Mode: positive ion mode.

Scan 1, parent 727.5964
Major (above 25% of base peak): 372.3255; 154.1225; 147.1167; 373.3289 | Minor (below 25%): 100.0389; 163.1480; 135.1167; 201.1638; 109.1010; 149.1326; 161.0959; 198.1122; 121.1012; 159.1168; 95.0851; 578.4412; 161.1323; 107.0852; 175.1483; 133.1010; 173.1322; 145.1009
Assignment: Tentative formulas, best first: C45H79N2O5+ (96% of fragment height). Low-mass fragments fit 173.1322 C13H17+, 163.1480 C12H19+, 161.1323 C12H17+, 159.1168 C12H15+, 154.1225 C9H16NO+, 149.1326 C11H17+, 147.1167 C11H15+, 145.1009 C11H13+, 135.1167 C10H15+, 133.1010 C10H13+, 121.1012 C9H13+, 109.1010 C8H13+, 107.0852 C8H11+, 100.0389 C4H6NO2+, 95.0851 C7H11+. Retention time: 12.9 min.

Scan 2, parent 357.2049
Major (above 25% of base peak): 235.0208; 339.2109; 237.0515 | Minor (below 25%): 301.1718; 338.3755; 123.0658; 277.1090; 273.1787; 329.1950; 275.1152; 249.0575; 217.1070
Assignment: Ion formula C22H29O4+; adduct and structure open. A better scan would help confirm this. Much of the strong signal is not assigned to this ion. Retention time: 12.9 min.

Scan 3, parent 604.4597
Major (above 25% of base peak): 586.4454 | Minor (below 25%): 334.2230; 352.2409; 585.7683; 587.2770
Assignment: Ion formula C33H66NO6S+; adduct and structure open. A better scan would help confirm this. Retention time: 13.0 min.

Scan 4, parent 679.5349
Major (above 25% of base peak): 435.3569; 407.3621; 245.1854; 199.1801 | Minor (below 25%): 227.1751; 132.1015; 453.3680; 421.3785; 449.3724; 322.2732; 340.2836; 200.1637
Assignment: Ion formula probably C38H71N4O6+. Retention time: 13.0 min.
Peak formulas, by exact mass: 453.3680 C26H49N2O4+ | 449.3724 C27H49N2O3+ | 435.3569 C26H47N2O3+ | 421.3785 C26H49N2O2+ | 407.3621 C25H47N2O2+ | 340.2836 C20H38NO3+ | 322.2732 C20H36NO2+ | 245.1854 C12H25N2O3+ | 227.1751 C12H23N2O2+ | 199.1801 C11H23N2O+ | 132.1015 C6H14NO2+

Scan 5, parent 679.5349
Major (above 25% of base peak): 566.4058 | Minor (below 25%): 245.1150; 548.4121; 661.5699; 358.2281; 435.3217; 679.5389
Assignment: Tentative formulas, best first: C36H76N2O7P+ (63% of fragment height). Retention time: 13.0 min.

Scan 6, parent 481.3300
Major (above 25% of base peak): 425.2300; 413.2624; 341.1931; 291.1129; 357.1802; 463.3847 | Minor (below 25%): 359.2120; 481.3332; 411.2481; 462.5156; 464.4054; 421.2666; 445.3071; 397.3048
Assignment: Ion formula probably C31H45O4+. A better scan would help confirm this. Much of the strong signal is not assigned to this ion. Retention time: 13.0 min.

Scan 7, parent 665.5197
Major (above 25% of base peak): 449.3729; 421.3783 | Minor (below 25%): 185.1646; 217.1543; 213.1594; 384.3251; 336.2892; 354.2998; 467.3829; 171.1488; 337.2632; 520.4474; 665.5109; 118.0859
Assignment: Ion formula probably C37H69N4O6+. Retention time: 13.0 min.
Peak formulas, by exact mass: 467.3829 C27H51N2O4+ loss of C10H18N2O2 | 449.3729 C27H49N2O3+ | 421.3783 C26H49N2O2+ | 384.3251 C26H42NO+ | 354.2998 C21H40NO3+ | 336.2892 C21H38NO2+ | 217.1543 C10H21N2O3+ | 213.1594 C11H21N2O2+ | 185.1646 C10H21N2O+

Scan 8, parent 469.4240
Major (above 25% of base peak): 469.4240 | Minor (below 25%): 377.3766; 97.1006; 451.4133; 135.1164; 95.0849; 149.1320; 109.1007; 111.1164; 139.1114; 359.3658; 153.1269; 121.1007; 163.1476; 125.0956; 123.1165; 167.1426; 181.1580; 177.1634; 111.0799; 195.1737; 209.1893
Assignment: A weak lead: MG 26:1, C29H56O4, [M+H]+. Retention time: 13.0 min.
Peak formulas, by exact mass: 469.4240 precursor | 451.4133 C29H55O3+ loss of H2O | 377.3766 C26H49O+ loss of C3H8O3 | 359.3658 C26H47+ loss of C3H10O4 | 209.1893 C14H25O+ | 195.1737 C13H23O+ | 181.1580 C12H21O+ | 177.1634 C13H21+ | 167.1426 C11H19O+ | 163.1476 C12H19+ | 153.1269 C10H17O+ | 149.1320 C11H17+ | 139.1114 C9H15O+ | 135.1164 C10H15+ | 125.0956 C8H13O+ | 123.1165 C9H15+ | 121.1007 C9H13+ | 111.1164 C8H15+ | 111.0799 C7H11O+ | 109.1007 C8H13+ | 97.1006 C7H13+ | 95.0849 C7H11+

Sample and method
Source given for the study: soil microbial community
MS platform: LTQ Orbitrap Velos Pro
Preparation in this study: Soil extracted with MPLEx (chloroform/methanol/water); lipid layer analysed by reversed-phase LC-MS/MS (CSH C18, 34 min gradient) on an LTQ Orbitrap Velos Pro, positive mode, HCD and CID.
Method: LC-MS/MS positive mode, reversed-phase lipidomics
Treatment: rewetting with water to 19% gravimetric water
Material: arid grassland soil
Time: 90 min after wet-up
Project: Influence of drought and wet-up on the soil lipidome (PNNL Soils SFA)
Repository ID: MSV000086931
